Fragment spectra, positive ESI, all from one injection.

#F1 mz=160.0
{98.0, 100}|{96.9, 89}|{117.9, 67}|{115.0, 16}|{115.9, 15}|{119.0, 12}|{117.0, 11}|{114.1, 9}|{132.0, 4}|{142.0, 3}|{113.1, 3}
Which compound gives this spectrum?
Reads as inorganic or metal-containing ion. (p = 0.80). Eluted at 37 s.

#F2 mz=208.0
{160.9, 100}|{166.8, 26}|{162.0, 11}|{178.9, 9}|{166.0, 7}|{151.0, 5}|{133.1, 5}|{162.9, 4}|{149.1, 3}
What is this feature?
Reads as inorganic or metal-containing ion. (p = 0.65). Eluted at 38 s.

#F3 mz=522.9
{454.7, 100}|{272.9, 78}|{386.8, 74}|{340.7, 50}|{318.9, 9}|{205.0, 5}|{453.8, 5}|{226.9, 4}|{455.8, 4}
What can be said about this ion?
Reads as inorganic or metal-containing ion. (p = 0.65). Eluted at 78 s.

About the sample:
Organism: Thalassiosira pseudonana
Mass spectrometer: Thermo Scientific LTQ FT Ultra
Study design: The study characterizes dissolved organic matter produced by the diatom Thalassiosira pseudonana using untargeted metabolomics. It profiles both intracellular (endo) and extracellular (exo) metabolites.
This injection: extract: 90:10 water:acetonitrile; method: reverse phase LC, LTQ FT Ultra, ESI positive
Data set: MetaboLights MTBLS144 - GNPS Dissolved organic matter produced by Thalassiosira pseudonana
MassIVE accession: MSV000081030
